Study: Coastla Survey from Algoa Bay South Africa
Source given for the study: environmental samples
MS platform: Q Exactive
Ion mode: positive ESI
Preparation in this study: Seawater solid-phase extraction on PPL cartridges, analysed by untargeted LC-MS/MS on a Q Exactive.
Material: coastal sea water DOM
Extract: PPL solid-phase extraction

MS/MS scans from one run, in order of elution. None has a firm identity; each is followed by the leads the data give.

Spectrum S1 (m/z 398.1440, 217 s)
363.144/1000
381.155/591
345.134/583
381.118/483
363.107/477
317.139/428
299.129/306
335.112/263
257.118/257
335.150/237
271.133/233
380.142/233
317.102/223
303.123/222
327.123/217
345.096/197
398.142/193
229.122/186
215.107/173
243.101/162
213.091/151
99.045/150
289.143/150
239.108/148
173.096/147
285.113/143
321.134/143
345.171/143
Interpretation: Composition C18H24NO9+; not identified further. Estimated probability 0.95.
Assigned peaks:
- 99.045 = C5H7O2+
- 213.091 = C14H13O2+ (C4H11NO7 lost)
- 215.107 = C14H15O2+ (C4H9NO7 lost)
- 229.122 = C15H17O2+ (C3H7NO7 lost)
- 243.101 = C15H15O3+ (C3H9NO6 lost)
- 257.118 = C16H17O3+ (C2H7NO6 lost)
- 271.133 = C17H19O3+ (CH5NO6 lost)
- 289.143 = C17H21O4+ (CH3NO5 lost)
- 303.123 = C17H19O5+ (CH5NO4 lost)
- 317.102 = C17H17O6+ (CH7NO3 lost)
- 321.134 = C17H21O6+ (CH3NO3 lost)
- 335.112 = C17H19O7+ (CH5NO2 lost)
- 345.096 = C18H17O7+ (2 H2O + NH3 lost)
- 363.107 = C18H19O8+ (H2O + NH3 lost)
- 381.118 = C18H21O9+ (NH3 lost)
- 398.142 = precursor

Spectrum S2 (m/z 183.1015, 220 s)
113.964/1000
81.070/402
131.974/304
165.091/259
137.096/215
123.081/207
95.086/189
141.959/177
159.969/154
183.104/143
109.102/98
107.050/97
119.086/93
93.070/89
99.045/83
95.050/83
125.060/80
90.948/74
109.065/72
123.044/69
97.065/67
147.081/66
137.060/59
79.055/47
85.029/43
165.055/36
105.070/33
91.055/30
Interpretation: C10H15O3+; most likely C10H14O3 as [M+H]+. No structure assigned.

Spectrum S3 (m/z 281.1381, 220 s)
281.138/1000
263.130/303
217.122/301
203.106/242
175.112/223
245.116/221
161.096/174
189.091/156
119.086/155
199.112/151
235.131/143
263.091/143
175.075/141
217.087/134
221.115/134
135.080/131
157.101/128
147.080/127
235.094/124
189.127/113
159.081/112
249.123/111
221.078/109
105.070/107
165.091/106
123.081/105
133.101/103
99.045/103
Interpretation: Composition C15H21O5+; not identified further. Estimated probability 1.00.
Assigned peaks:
- 99.045 = C5H7O2+ (C10H14O3 lost)
- 105.070 = C8H9+ (C7H12O5 lost)
- 119.086 = C9H11+ (C6H10O5 lost)
- 147.080 = C10H11O+ (C5H10O4 lost)
- 159.081 = C11H11O+ (C4H10O4 lost)
- 165.091 = C10H13O2+ (C5H8O3 lost)
- 175.075 = C11H11O2+ (C4H10O3 lost)
- 189.091 = C12H13O2+ (C3H8O3 lost)
- 189.127 = C13H17O+ (C2H4O4 lost)
- 199.112 = C14H15O+ (CH6O4 lost)
- 203.106 = C13H15O2+ (C2H6O3 lost)
- 217.087 = C13H13O3+ (C2H8O2 lost)
- 217.122 = C14H17O2+ (CH2O2 + H2O lost)
- 281.138 = precursor

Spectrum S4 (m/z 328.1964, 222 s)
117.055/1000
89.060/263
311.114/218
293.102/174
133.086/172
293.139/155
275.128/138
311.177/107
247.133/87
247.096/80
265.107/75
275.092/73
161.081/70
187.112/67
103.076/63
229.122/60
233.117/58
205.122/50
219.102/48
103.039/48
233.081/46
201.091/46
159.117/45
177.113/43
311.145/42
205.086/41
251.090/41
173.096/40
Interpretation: Tentatively COC(=O)COCCOCCOCCOCCOCCO or a related isomer (C13H26O8, [M+NH4]+). Estimated probability 0.52.
Candidates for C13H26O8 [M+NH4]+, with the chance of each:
- COC(=O)COCCOCCOCCOCCOCCO 0.24
- none of these 0.76
Assigned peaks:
- 89.060 = C4H9O2+
- 103.039 = C4H7O3+
- 103.076 = C5H11O2+
- 117.055 = C5H9O3+
- 161.081 = C7H13O4+ (C6H17NO4 lost)
- 177.113 = C8H17O4+ (C5H13NO4 lost)

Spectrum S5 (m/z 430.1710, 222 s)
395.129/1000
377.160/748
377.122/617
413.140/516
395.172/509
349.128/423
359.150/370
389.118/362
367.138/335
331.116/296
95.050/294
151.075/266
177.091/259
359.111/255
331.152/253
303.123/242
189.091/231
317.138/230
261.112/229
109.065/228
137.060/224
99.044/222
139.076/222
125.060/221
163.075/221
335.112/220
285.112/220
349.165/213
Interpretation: Likely metal adduct ion. Estimated probability 0.53.

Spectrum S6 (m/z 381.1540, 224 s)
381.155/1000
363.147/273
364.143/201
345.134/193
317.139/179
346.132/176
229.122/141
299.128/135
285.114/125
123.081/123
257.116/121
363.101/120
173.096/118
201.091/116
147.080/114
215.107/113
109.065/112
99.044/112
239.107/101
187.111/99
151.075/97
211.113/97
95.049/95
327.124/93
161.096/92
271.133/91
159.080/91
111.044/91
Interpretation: C19H25O8+; most likely C19H24O8 as [M+H]+. No structure assigned. Estimated probability 0.93.
Assigned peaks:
- 95.049 = C6H7O+
- 99.044 = C5H7O2+
- 109.065 = C7H9O+
- 111.044 = C6H7O2+
- 147.080 = C10H11O+
- 151.075 = C9H11O2+
- 159.080 = C11H11O+
- 201.091 = C13H13O2+ (C6H12O6 lost)
- 215.107 = C14H15O2+ (C5H10O6 lost)
- 229.122 = C15H17O2+ (C4H8O6 lost)
- 239.107 = C16H15O2+ (C3H10O6 lost)
- 271.133 = C17H19O3+ (C2H6O5 lost)
- 299.128 = C18H19O4+ (CH6O4 lost)
- 317.139 = C18H21O5+ (CH2O2 + H2O lost)
- 381.155 = precursor

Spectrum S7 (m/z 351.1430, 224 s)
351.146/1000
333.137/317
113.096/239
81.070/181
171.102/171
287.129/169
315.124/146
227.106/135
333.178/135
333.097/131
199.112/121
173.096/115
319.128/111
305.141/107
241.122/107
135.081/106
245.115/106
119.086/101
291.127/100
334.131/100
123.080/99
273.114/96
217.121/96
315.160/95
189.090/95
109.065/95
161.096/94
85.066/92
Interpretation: Mass differences fit C6H10O5 to 189.090. Fragments with one fitting formula: 171.102 C9H15O3+, 119.086 C9H11+, 113.096 C7H13O+, 109.065 C7H9O+.

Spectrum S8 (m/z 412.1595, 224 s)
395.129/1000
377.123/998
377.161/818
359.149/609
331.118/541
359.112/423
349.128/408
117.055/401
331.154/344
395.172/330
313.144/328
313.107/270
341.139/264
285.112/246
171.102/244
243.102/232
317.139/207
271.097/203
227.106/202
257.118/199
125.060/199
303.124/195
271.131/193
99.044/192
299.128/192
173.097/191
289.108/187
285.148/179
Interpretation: Mass differences fit H2O + NH3 to 377.123. Fragments with one fitting formula: 171.102 C9H15O3+, 125.060 C7H9O2+, 117.055 C5H9O3+, 99.044 C5H7O2+.

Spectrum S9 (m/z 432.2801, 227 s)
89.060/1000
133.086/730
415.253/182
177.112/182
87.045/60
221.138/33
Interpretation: Likely Nonaethylene glycol, OCCOCCOCCOCCOCCOCCOCCOCCOCCO (C18H38O10, [M+NH4]+). Estimated probability 0.88.
Candidates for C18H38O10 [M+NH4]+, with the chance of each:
- Nonaethylene glycol, OCCOCCOCCOCCOCCOCCOCCOCCOCCO 0.88
- none of these 0.12
Assigned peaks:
- 87.045 = C4H7O2+
- 89.060 = C4H9O2+
- 177.112 = C8H17O4+
- 415.253 = C18H39O10+ (NH3 lost)

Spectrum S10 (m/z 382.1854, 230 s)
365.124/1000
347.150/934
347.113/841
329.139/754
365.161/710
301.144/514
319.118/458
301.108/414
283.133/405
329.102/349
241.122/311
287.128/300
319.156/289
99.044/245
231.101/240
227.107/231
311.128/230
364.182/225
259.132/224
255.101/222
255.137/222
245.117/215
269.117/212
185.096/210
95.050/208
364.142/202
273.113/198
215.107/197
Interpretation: Mass differences fit H2O + NH3 to 347.150. Fragments with one fitting formula: 99.044 C5H7O2+, 95.050 C6H7O+.

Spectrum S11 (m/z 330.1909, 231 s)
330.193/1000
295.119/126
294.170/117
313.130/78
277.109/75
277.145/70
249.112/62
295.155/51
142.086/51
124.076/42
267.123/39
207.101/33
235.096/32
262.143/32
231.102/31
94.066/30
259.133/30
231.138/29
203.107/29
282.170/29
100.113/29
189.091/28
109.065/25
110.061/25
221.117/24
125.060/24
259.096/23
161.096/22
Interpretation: Composition C16H28NO6+; not identified further. Estimated probability 0.98.
Assigned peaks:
- 109.065 = C7H9O+
- 125.060 = C7H9O2+
- 203.107 = C13H15O2+ (C3H13NO4 lost)
- 221.117 = C13H17O3+ (C3H11NO3 lost)
- 231.102 = C14H15O3+ (C2H13NO3 lost)
- 231.138 = C15H19O2+ (CH9NO4 lost)
- 235.096 = C13H15O4+ (C3H13NO2 lost)
- 249.112 = C14H17O4+ (C2H11NO2 lost)
- 259.133 = C16H19O3+ (H9NO3 lost)
- 262.143 = C15H20NO3+ (CH8O3 lost)
- 267.123 = C14H19O5+ (C2H9NO lost)
- 282.170 = C15H24NO4+ (CH4O2 lost)
- 294.170 = C16H24NO4+ (2 H2O lost)
- 330.193 = precursor

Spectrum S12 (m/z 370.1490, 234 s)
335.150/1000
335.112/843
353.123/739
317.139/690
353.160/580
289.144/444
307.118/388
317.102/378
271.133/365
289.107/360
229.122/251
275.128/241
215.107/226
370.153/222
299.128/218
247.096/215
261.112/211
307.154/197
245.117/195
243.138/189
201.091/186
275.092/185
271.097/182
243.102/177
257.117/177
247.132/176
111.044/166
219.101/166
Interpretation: C17H24NO8+; most likely C17H20O8 as [M+NH4]+. No structure assigned. Estimated probability 0.87.
Assigned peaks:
- 111.044 = C6H7O2+
- 201.091 = C13H13O2+ (C4H11NO6 lost)
- 215.107 = C14H15O2+ (C3H9NO6 lost)
- 219.101 = C13H15O3+ (C4H9NO5 lost)
- 229.122 = C15H17O2+ (C2H7NO6 lost)
- 243.102 = C15H15O3+ (C2H9NO5 lost)
- 243.138 = C16H19O2+ (CH5NO6 lost)
- 245.117 = C15H17O3+ (C2H7NO5 lost)
- 247.096 = C14H15O4+ (C3H9NO4 lost)
- 247.132 = C15H19O3+ (C2H5NO5 lost)
- 257.117 = C16H17O3+ (CH7NO5 lost)
- 261.112 = C15H17O4+ (C2H7NO4 lost)
- 271.097 = C16H15O4+ (CH9NO4 lost)
- 275.092 = C15H15O5+ (C2H9NO3 lost)
- 275.128 = C16H19O4+ (CH5NO4 lost)
- 289.107 = C16H17O5+ (CH7NO3 lost)
- 307.118 = C16H19O6+ (CH5NO2 lost)
- 317.102 = C17H17O6+ (2 H2O + NH3 lost)
- 335.112 = C17H19O7+ (H2O + NH3 lost)
- 353.123 = C17H21O8+ (NH3 lost)
- 370.153 = precursor

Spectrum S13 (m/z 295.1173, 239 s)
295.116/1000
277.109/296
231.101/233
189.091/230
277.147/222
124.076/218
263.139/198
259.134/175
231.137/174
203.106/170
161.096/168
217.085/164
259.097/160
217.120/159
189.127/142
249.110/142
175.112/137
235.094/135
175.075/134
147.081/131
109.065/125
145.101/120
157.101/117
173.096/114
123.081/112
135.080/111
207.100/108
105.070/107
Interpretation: C15H19O6+; most likely C15H18O6 as [M+H]+. No structure assigned. Estimated probability 0.88.
Candidates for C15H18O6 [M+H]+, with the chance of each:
- Merrilactone A, CC12OC3C4(C)C(=O)OCC4(C)C4(CC1O)OC(=O)CC324 0.10
- none of these 0.90
Assigned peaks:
- 105.070 = C8H9+ (C7H10O6 lost)
- 109.065 = C7H9O+ (C8H10O5 lost)
- 147.081 = C10H11O+ (C5H8O5 lost)
- 175.075 = C11H11O2+ (C4H8O4 lost)
- 189.091 = C12H13O2+ (C3H6O4 lost)
- 189.127 = C13H17O+ (C2H2O5 lost)
- 203.106 = C13H15O2+ (C2H4O4 lost)
- 217.085 = C13H13O3+ (C2H6O3 lost)
- 231.101 = C14H15O3+ (CH2O2 + H2O lost)
- 259.097 = C15H15O4+ (2 H2O lost)
- 295.116 = precursor

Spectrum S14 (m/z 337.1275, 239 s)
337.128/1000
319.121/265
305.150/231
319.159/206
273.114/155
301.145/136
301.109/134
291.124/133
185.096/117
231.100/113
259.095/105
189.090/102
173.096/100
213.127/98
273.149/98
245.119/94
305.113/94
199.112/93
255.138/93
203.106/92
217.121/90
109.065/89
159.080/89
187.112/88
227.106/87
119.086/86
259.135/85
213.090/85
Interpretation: Best ion formula, uncertain: C17H21O7+.

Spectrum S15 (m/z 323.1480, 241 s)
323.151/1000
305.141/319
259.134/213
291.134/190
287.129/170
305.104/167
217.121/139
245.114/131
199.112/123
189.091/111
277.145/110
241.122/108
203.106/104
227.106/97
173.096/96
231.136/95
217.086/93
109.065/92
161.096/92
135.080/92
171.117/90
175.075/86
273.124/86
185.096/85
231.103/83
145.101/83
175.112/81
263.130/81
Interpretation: Fragments with one fitting formula: 171.117 C13H15+, 109.065 C7H9O+.
